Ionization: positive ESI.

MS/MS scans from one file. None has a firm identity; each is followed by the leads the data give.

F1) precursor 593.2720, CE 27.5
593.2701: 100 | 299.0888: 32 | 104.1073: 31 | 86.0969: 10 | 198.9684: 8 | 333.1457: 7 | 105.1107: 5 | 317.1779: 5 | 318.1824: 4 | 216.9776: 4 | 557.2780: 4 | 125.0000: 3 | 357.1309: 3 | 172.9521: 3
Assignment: Small ions: 104.1073 C5H14NO+, 86.0969 C5H12N+.

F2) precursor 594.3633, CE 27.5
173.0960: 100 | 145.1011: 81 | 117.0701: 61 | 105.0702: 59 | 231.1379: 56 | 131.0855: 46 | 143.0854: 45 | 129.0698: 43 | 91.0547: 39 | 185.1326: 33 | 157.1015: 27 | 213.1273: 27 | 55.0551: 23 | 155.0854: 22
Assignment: Likely formula C32H48O9 ([M+NH4]+, ion C32H52NO9+).
Peak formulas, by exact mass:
  55.0551 C4H7+
  91.0547 C7H7+
  105.0702 C8H9+
  117.0701 C9H9+
  129.0698 C10H9+
  131.0855 C10H11+
  143.0854 C11H11+
  145.1011 C11H13+
  155.0854 C12H11+
  157.1015 C12H13+
  173.0960 C12H13O+
  185.1326 C14H17+
  213.1273 C15H17O+
  231.1379 C15H19O2+

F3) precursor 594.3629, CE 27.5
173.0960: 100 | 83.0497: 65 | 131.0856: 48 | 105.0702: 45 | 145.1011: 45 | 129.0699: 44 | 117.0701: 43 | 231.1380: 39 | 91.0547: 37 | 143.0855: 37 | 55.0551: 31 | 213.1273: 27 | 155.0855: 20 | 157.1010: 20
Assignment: Likely formula C32H48O9 ([M+NH4]+, ion C32H52NO9+).
Peak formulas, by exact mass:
  55.0551 C4H7+
  83.0497 C5H7O+
  91.0547 C7H7+
  105.0702 C8H9+
  117.0701 C9H9+
  129.0699 C10H9+
  131.0856 C10H11+
  143.0855 C11H11+
  145.1011 C11H13+
  155.0855 C12H11+
  157.1010 C12H13+
  173.0960 C12H13O+
  213.1273 C15H17O+
  231.1380 C15H19O2+

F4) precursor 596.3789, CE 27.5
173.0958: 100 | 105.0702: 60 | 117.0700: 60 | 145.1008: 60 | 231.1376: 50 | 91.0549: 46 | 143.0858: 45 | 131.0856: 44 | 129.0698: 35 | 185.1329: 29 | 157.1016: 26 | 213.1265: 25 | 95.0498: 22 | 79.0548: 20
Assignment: Small ions: 157.1016 C12H13+, 143.0858 C11H11+, 131.0856 C10H11+, 129.0698 C10H9+, 117.0700 C9H9+, 105.0702 C8H9+, 95.0498 C6H7O+, 79.0548 C6H7+.

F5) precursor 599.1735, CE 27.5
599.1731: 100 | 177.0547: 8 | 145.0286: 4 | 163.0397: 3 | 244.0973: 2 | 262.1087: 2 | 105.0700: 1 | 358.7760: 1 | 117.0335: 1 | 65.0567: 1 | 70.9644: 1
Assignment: Best ion formula, uncertain: C28H32NaO13+.
Peak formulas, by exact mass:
  105.0700 C8H9+
  117.0335 C8H5O+
  145.0286 C9H5O2+
  163.0397 C9H7O3+
  177.0547 C10H9O3+
  599.1731 C28H32NaO13+ precursor

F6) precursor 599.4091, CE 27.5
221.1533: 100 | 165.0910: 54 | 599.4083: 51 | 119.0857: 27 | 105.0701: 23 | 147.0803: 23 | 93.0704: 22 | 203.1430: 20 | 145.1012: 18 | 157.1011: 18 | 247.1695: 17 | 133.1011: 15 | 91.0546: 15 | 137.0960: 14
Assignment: Best ion formula, uncertain: C40H55O4+.
Peak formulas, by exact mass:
  91.0546 C7H7+
  93.0704 C7H9+
  105.0701 C8H9+
  119.0857 C9H11+
  133.1011 C10H13+
  137.0960 C9H13O+
  145.1012 C11H13+
  147.0803 C10H11O+
  157.1011 C12H13+
  165.0910 C10H13O2+
  203.1430 C14H19O+
  221.1533 C14H21O2+
  247.1695 C16H23O2+
  599.4083 C40H55O4+ precursor

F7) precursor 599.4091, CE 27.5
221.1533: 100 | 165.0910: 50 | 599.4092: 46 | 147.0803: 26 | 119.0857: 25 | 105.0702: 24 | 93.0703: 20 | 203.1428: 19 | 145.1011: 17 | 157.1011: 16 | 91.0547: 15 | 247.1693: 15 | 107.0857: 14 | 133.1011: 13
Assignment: Best ion formula, uncertain: C40H55O4+.
Peak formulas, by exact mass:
  91.0547 C7H7+
  93.0703 C7H9+
  105.0702 C8H9+
  107.0857 C8H11+
  119.0857 C9H11+
  133.1011 C10H13+
  145.1011 C11H13+
  147.0803 C10H11O+
  157.1011 C12H13+
  165.0910 C10H13O2+
  203.1428 C14H19O+
  221.1533 C14H21O2+
  247.1693 C16H23O2+
  599.4092 C40H55O4+ precursor

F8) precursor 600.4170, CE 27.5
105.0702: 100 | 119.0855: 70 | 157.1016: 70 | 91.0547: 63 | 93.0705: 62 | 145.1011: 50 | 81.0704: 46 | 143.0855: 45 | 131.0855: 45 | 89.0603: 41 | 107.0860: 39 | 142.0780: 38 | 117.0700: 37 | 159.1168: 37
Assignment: Small ions: 159.1168 C12H15+, 157.1016 C12H13+, 145.1011 C11H13+, 143.0855 C11H11+, 131.0855 C10H11+, 119.0855 C9H11+, 117.0700 C9H9+, 107.0860 C8H11+, 105.0702 C8H9+, 93.0705 C7H9+, 91.0547 C7H7+, 89.0603 C4H9O2+, 81.0704 C6H9+.

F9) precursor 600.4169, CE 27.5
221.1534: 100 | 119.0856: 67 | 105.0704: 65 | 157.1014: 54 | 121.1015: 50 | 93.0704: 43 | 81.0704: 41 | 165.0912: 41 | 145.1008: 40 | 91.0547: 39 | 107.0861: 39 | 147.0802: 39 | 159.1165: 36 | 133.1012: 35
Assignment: Small ions: 165.0912 C10H13O2+, 159.1165 C12H15+, 157.1014 C12H13+, 147.0802 C10H11O+, 133.1012 C10H13+, 121.1015 C9H13+, 119.0856 C9H11+, 107.0861 C8H11+, 105.0704 C8H9+, 93.0704 C7H9+, 91.0547 C7H7+, 81.0704 C6H9+. Candidate ion formulas, none certain: C36H59NO4P+ 0.10.

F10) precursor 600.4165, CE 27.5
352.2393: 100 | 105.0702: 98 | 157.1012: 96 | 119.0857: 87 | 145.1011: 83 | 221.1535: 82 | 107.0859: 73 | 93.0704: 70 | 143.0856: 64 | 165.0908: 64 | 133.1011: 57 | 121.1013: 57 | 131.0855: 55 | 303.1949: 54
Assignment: Small ions: 157.1012 C12H13+, 145.1011 C11H13+, 143.0856 C11H11+, 133.1011 C10H13+, 131.0855 C10H11+, 121.1013 C9H13+, 119.0857 C9H11+, 107.0859 C8H11+, 105.0702 C8H9+, 93.0704 C7H9+. Candidate ion formulas, none certain: C36H59NO4P+ 0.12.

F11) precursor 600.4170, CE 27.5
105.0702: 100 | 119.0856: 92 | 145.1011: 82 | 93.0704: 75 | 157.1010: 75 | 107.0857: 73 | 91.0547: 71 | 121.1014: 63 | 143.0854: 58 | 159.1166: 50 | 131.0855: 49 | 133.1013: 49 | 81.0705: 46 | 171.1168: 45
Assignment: Small ions: 171.1168 C13H15+, 159.1166 C12H15+, 157.1010 C12H13+, 145.1011 C11H13+, 143.0854 C11H11+, 133.1013 C10H13+, 131.0855 C10H11+, 121.1014 C9H13+, 119.0856 C9H11+, 107.0857 C8H11+, 105.0702 C8H9+, 93.0704 C7H9+, 91.0547 C7H7+, 81.0705 C6H9+. Candidate ion formulas, none certain: C36H59NO4P+ 0.14.

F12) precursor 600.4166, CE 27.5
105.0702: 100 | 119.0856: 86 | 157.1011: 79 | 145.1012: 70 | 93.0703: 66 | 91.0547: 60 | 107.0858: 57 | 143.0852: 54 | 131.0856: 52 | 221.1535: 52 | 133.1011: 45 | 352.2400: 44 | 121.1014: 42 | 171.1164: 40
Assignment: Small ions: 157.1011 C12H13+, 145.1012 C11H13+, 143.0852 C11H11+, 133.1011 C10H13+, 131.0856 C10H11+, 121.1014 C9H13+, 119.0856 C9H11+, 107.0858 C8H11+, 105.0702 C8H9+, 93.0703 C7H9+, 91.0547 C7H7+.

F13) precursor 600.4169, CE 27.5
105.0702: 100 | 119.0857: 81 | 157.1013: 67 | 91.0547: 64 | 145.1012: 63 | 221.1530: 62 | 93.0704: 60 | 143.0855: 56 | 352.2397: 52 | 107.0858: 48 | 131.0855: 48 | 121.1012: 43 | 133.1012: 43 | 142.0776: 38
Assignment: Small ions: 157.1013 C12H13+, 145.1012 C11H13+, 143.0855 C11H11+, 133.1012 C10H13+, 131.0855 C10H11+, 121.1012 C9H13+, 119.0857 C9H11+, 107.0858 C8H11+, 105.0702 C8H9+, 93.0704 C7H9+, 91.0547 C7H7+.

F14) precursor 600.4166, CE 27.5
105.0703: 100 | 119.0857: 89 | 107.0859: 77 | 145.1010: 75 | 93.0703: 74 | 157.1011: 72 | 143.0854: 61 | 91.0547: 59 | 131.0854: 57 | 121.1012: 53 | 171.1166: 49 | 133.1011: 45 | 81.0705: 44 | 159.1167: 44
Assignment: Small ions: 171.1166 C13H15+, 159.1167 C12H15+, 157.1011 C12H13+, 145.1010 C11H13+, 143.0854 C11H11+, 133.1011 C10H13+, 131.0854 C10H11+, 121.1012 C9H13+, 119.0857 C9H11+, 107.0859 C8H11+, 105.0703 C8H9+, 93.0703 C7H9+, 91.0547 C7H7+, 81.0705 C6H9+. Candidate ion formulas, none certain: C36H59NO4P+ 0.10.

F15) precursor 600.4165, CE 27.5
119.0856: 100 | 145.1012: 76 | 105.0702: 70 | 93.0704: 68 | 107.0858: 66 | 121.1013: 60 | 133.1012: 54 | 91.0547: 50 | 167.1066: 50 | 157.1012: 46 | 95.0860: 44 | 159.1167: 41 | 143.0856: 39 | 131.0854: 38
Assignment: Small ions: 159.1167 C12H15+, 157.1012 C12H13+, 145.1012 C11H13+, 143.0856 C11H11+, 133.1012 C10H13+, 131.0854 C10H11+, 121.1013 C9H13+, 119.0856 C9H11+, 107.0858 C8H11+, 105.0702 C8H9+, 95.0860 C7H11+, 93.0704 C7H9+, 91.0547 C7H7+.

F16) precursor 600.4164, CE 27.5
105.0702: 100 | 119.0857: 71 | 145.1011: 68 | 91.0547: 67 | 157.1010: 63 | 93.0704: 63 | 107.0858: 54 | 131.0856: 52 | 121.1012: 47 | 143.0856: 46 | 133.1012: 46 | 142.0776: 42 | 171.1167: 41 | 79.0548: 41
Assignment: Small ions: 171.1167 C13H15+, 157.1010 C12H13+, 145.1011 C11H13+, 143.0856 C11H11+, 133.1012 C10H13+, 131.0856 C10H11+, 121.1012 C9H13+, 119.0857 C9H11+, 107.0858 C8H11+, 105.0702 C8H9+, 93.0704 C7H9+, 91.0547 C7H7+, 79.0548 C6H7+.

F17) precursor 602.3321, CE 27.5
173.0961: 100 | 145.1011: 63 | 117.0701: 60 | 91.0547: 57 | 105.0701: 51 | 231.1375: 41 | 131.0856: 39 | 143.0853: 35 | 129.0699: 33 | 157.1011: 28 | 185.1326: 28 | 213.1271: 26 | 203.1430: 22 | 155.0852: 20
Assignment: Best ion formula, uncertain: C33H48NO9+.
Peak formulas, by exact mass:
  91.0547 C7H7+
  105.0701 C8H9+
  117.0701 C9H9+
  129.0699 C10H9+
  131.0856 C10H11+
  143.0853 C11H11+
  145.1011 C11H13+
  155.0852 C12H11+
  157.1011 C12H13+
  173.0961 C12H13O+
  185.1326 C14H17+
  203.1430 C14H19O+
  213.1271 C15H17O+
  231.1375 C15H19O2+

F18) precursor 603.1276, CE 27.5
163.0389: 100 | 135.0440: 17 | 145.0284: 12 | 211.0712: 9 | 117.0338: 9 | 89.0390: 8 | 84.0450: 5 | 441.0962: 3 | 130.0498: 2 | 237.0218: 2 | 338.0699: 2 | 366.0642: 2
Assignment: Small ions: 89.0390 C7H5+. Candidate ion formulas, none certain: C21H28N2NaO17+ 0.10.

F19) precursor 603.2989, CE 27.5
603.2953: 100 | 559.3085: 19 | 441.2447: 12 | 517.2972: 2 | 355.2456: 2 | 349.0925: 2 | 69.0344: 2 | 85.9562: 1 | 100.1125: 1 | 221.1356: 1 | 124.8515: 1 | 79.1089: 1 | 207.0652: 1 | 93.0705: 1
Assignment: Small ions: 100.1125 C6H14N+, 93.0705 C7H9+.

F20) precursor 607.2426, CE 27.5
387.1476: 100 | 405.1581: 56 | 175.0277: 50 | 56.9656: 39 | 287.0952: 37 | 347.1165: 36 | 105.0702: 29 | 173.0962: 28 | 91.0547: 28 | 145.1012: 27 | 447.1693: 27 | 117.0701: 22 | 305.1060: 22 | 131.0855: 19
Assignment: Small ions: 145.1012 C11H13+, 131.0855 C10H11+, 117.0701 C9H9+, 105.0702 C8H9+, 91.0547 C7H7+.

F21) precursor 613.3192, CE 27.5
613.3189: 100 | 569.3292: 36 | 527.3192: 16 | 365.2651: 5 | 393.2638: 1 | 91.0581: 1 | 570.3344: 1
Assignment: Best ion formula, uncertain: C29H50NaO12+.
Peak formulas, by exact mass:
  527.3192 C26H48NaO9+ (C3H2O3 lost)
  569.3292 C28H50NaO10+ (CO2 lost)
  613.3189 C29H50NaO12+ precursor

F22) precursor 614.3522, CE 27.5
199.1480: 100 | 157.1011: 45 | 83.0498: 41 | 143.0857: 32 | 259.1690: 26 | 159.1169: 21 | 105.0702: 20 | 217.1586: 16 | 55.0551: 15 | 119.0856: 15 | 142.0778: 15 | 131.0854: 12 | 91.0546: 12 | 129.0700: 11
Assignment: Small ions: 159.1169 C12H15+, 157.1011 C12H13+, 143.0857 C11H11+, 131.0854 C10H11+, 129.0700 C10H9+, 119.0856 C9H11+, 105.0702 C8H9+, 91.0546 C7H7+, 83.0498 C5H7O+. Candidate ion formulas, none certain: C31H52NO11+ 0.32.

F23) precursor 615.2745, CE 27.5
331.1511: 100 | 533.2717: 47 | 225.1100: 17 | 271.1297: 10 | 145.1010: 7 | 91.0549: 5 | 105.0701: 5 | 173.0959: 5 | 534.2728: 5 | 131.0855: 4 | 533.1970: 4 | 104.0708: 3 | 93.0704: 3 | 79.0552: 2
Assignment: Small ions: 145.1010 C11H13+, 105.0701 C8H9+, 91.0549 C7H7+.

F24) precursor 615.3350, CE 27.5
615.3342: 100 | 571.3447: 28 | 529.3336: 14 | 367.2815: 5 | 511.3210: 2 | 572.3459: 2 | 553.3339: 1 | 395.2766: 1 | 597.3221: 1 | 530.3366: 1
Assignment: Likely formula C29H52O12 ([M+Na]+, ion C29H52NaO12+).
Peak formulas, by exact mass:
  367.2815 C20H40NaO4+
  553.3339 C28H50NaO9+ (CH2O3 lost)
  571.3447 C28H52NaO10+ (CO2 lost)
  615.3342 C29H52NaO12+ precursor

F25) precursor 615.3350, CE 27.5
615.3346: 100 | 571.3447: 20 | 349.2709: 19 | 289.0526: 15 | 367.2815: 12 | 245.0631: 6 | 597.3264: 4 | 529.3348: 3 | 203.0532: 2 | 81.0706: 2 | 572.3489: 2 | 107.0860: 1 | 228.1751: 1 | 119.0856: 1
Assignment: Likely formula C29H52O12 ([M+Na]+, ion C29H52NaO12+).
Peak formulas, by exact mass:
  81.0706 C6H9+
  107.0860 C8H11+
  119.0856 C9H11+
  203.0532 C6H12NaO6+
  245.0631 C8H14NaO7+
  289.0526 C9H14NaO9+
  349.2709 C20H38NaO3+
  367.2815 C20H40NaO4+
  529.3348 C26H50NaO9+ (C3H2O3 lost)
  571.3447 C28H52NaO10+ (CO2 lost)
  597.3264 C29H50NaO11+ (H2O lost)
  615.3346 C29H52NaO12+ precursor

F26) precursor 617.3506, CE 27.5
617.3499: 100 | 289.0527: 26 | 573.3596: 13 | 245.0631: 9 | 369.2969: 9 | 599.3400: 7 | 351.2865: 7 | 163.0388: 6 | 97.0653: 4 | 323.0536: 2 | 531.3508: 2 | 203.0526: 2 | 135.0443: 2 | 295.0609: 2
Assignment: Likely formula C29H54O12 ([M+Na]+, ion C29H54NaO12+).
Peak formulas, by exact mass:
  97.0653 C6H9O+
  135.0443 C8H7O2+
  163.0388 C9H7O3+
  203.0526 C6H12NaO6+
  245.0631 C8H14NaO7+
  289.0527 C9H14NaO9+
  351.2865 C20H40NaO3+
  369.2969 C20H42NaO4+
  531.3508 C26H52NaO9+ (C3H2O3 lost)
  599.3400 C29H52NaO11+ (H2O lost)
  617.3499 C29H54NaO12+ precursor

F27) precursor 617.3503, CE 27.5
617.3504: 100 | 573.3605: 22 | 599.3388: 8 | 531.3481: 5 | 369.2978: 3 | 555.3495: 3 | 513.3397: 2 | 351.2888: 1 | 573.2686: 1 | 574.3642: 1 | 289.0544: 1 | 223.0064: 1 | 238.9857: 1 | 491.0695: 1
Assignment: Likely formula C29H54O12 ([M+Na]+, ion C29H54NaO12+).
Peak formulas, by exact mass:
  351.2888 C22H39O3+
  369.2978 C20H42NaO4+
  513.3397 C26H50NaO8+ (C3H4O4 lost)
  555.3495 C28H52NaO9+ (CH2O3 lost)
  573.3605 C28H54NaO10+ (CO2 lost)
  617.3504 C29H54NaO12+ precursor

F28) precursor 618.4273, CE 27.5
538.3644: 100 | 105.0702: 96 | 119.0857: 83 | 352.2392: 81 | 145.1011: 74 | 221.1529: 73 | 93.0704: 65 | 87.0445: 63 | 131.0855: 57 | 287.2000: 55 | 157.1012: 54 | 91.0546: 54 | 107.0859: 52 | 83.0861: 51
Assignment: Small ions: 157.1012 C12H13+, 145.1011 C11H13+, 131.0855 C10H11+, 119.0857 C9H11+, 107.0859 C8H11+, 105.0702 C8H9+, 93.0704 C7H9+, 91.0546 C7H7+, 87.0445 C4H7O2+, 83.0861 C6H11+.

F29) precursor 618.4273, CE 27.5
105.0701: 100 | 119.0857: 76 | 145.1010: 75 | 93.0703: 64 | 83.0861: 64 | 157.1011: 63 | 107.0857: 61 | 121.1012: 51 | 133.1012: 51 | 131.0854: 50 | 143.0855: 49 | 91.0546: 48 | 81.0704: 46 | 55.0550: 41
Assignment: Small ions: 157.1011 C12H13+, 145.1010 C11H13+, 143.0855 C11H11+, 133.1012 C10H13+, 131.0854 C10H11+, 121.1012 C9H13+, 119.0857 C9H11+, 107.0857 C8H11+, 105.0701 C8H9+, 93.0703 C7H9+, 91.0546 C7H7+, 83.0861 C6H11+, 81.0704 C6H9+. Candidate ion formulas, none certain: C36H61NO5P+ 0.10.
